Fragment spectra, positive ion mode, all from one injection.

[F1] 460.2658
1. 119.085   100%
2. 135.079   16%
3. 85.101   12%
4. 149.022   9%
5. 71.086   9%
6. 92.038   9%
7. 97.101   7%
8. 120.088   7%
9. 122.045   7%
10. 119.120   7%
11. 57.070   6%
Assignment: Low-mass fragments fit 119.085 C9H11+, 97.101 C7H13+, 85.101 C6H13+, 71.086 C5H11+. Formula: undetermined. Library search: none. Retention time: 15.7 min.

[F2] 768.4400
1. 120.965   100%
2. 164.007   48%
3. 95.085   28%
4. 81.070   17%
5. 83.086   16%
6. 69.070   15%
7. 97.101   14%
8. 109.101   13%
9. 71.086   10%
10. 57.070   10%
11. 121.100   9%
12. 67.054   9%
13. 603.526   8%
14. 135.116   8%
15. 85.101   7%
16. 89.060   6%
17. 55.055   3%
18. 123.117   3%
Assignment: Low-mass fragments fit 135.116 C10H15+, 121.100 C9H13+, 109.101 C8H13+, 97.101 C7H13+, 95.085 C7H11+, 89.060 C4H9O2+, 85.101 C6H13+, 83.086 C6H11+, 81.070 C6H9+, 71.086 C5H11+, 69.070 C5H9+, 67.054 C5H7+. Formula: undetermined. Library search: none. Retention time: 15.6 min.

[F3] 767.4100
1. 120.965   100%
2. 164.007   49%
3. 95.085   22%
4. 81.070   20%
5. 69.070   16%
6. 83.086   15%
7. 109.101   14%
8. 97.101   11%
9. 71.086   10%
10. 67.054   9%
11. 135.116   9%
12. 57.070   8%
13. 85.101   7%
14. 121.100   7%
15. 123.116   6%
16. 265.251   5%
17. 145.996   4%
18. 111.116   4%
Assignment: Low-mass fragments fit 135.116 C10H15+, 123.116 C9H15+, 121.100 C9H13+, 109.101 C8H13+, 97.101 C7H13+, 95.085 C7H11+, 85.101 C6H13+, 83.086 C6H11+, 81.070 C6H9+, 71.086 C5H11+, 69.070 C5H9+, 67.054 C5H7+. Formula: undetermined. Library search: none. Retention time: 15.5 min.

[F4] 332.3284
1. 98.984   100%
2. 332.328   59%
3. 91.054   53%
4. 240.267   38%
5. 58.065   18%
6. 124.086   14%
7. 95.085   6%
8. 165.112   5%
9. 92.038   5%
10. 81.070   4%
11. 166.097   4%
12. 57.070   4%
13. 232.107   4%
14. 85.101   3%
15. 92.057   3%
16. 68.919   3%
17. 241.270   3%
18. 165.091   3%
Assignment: Composition C23H42N+; not identified further. This scan alone may not settle the call. Retention time: 15.7 min.

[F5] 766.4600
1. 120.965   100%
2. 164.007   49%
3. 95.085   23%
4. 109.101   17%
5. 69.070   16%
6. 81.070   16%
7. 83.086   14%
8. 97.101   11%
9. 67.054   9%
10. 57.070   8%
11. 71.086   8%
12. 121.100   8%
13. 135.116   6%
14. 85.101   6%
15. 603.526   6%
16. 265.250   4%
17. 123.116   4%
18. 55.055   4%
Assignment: Low-mass fragments fit 135.116 C10H15+, 121.100 C9H13+, 109.101 C8H13+, 97.101 C7H13+, 95.085 C7H11+, 83.086 C6H11+, 81.070 C6H9+, 71.086 C5H11+, 69.070 C5H9+, 67.054 C5H7+. Formula: undetermined. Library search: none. Retention time: 15.4 min.

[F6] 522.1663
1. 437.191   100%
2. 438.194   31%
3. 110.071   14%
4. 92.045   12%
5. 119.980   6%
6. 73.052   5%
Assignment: Low-mass fragments fit 110.071 C5H8N3+. Ranked ion formulas (unconfirmed): C22H33N3NaO6S2+ (100% of fragment height). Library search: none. Retention time: 15.2 min.

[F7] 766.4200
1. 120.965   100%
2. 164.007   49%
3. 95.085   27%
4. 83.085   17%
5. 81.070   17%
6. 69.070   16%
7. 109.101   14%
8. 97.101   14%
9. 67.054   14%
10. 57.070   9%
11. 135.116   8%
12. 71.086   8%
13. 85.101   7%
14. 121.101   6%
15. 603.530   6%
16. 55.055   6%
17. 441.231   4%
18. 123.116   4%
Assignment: Low-mass fragments fit 135.116 C10H15+, 121.101 C9H13+, 109.101 C8H13+, 97.101 C7H13+, 95.085 C7H11+, 85.101 C6H13+, 83.085 C6H11+, 81.070 C6H9+, 69.070 C5H9+, 67.054 C5H7+, 57.070 C4H9+. Formula: undetermined. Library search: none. Retention time: 15.3 min.

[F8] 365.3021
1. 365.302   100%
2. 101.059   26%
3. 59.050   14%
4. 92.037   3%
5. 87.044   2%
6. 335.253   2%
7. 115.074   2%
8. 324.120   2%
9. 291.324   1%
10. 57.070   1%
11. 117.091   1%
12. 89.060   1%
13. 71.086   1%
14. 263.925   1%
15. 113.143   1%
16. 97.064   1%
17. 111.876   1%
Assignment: Low-mass fragments fit 115.074 C6H11O2+, 101.059 C5H9O2+, 87.044 C4H7O2+, 57.070 C4H9+. Formula: undetermined. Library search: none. Retention time: 15.8 min.

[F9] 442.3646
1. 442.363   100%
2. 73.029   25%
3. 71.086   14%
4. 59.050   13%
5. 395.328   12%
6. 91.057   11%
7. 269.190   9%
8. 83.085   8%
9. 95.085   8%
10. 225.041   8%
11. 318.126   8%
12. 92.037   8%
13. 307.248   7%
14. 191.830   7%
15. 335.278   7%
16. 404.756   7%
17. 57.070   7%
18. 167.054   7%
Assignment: Ion formula probably C29H48NO2+. (p = 0.68). Retention time: 15.5 min.
Peaks:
- m/z 57.070 C4H9+
- m/z 59.050 C3H7O+
- m/z 71.086 C5H11+
- m/z 73.029 C3H5O2+
- m/z 83.085 C6H11+
- m/z 95.085 C7H11+
- m/z 395.328 C28H43O+
- m/z 442.363 precursor

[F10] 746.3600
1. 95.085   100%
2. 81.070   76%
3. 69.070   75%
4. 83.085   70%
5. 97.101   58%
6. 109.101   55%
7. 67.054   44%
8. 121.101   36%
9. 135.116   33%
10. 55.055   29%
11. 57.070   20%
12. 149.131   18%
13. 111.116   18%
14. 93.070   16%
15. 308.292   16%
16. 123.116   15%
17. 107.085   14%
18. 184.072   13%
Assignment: Low-mass fragments fit 149.131 C11H17+, 135.116 C10H15+, 123.116 C9H15+, 121.101 C9H13+, 111.116 C8H15+, 109.101 C8H13+, 107.085 C8H11+, 97.101 C7H13+, 95.085 C7H11+, 93.070 C7H9+, 83.085 C6H11+, 81.070 C6H9+, 69.070 C5H9+, 67.054 C5H7+, 57.070 C4H9+. Ranked ion formulas (unconfirmed): C28H60NO21+ (95% of fragment height). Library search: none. Retention time: 15.3 min.

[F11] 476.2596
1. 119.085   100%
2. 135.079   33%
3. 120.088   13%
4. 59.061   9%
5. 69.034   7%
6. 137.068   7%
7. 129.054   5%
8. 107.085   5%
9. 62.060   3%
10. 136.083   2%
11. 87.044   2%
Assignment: Low-mass fragments fit 135.079 C9H11O+, 119.085 C9H11+, 69.034 C4H5O+. Formula: undetermined. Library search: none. Retention time: 15.2 min.

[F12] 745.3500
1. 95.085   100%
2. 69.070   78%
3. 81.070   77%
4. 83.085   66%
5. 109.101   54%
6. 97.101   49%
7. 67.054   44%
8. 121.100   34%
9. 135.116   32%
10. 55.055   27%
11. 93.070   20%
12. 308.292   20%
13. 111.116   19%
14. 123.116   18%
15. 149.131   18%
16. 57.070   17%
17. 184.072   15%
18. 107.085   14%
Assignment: Low-mass fragments fit 149.131 C11H17+, 135.116 C10H15+, 123.116 C9H15+, 121.100 C9H13+, 111.116 C8H15+, 109.101 C8H13+, 107.085 C8H11+, 97.101 C7H13+, 95.085 C7H11+, 93.070 C7H9+, 83.085 C6H11+, 81.070 C6H9+, 69.070 C5H9+, 67.054 C5H7+, 57.070 C4H9+. Ranked ion formulas (unconfirmed): C41H54NaO11+ (91% of fragment height). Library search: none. Retention time: 15.2 min.

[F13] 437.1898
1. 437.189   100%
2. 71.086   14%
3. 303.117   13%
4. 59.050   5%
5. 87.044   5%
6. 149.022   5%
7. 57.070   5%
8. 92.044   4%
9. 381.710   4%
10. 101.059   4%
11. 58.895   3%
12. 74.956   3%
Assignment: Ion formula probably C24H30NaO6+. This scan alone may not settle the call. (p = 0.72). Retention time: 15.3 min.
Peaks:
- m/z 57.070 C4H9+
- m/z 59.050 C3H7O+
- m/z 71.086 C5H11+
- m/z 87.044 C4H7O2+
- m/z 101.059 C5H9O2+
- m/z 149.022 C8H5O3+
- m/z 437.189 precursor
Ranked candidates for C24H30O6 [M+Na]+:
- CCc1ccc(C2OC3COC(c4ccc(CC)cc4)OC3C(C(O)CO)O2)cc1: 0.08
- Dimethyldibenzylidene sorbitol, Cc1ccc(C2OC3COC(c4ccc(C)c(C)c4)OC3C(C(O)CO)O2)cc1C: 0.03
- other: 0.89

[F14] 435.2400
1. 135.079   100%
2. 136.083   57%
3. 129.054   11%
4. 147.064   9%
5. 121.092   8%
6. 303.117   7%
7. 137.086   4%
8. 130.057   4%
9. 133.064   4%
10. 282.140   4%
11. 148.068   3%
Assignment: Low-mass fragments fit 147.064 C6H11O4+, 135.079 C9H11O+, 129.054 C6H9O3+. Formula: undetermined. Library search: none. Retention time: 15.3 min.

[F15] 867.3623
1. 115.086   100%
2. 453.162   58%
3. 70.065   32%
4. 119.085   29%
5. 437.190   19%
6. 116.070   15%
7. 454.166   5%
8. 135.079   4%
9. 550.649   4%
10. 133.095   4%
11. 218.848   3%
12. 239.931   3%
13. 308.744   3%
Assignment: Low-mass fragments fit 119.085 C9H11+, 116.070 C5H10NO2+, 115.086 C5H11N2O+, 70.065 C4H8N+. Formula: undetermined. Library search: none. Retention time: 15.2 min.

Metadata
Source: Theonella swinhoei
Acquired on: Q Exactive
Run details: material: whole sponge extract; strain: yellow chemotype
Data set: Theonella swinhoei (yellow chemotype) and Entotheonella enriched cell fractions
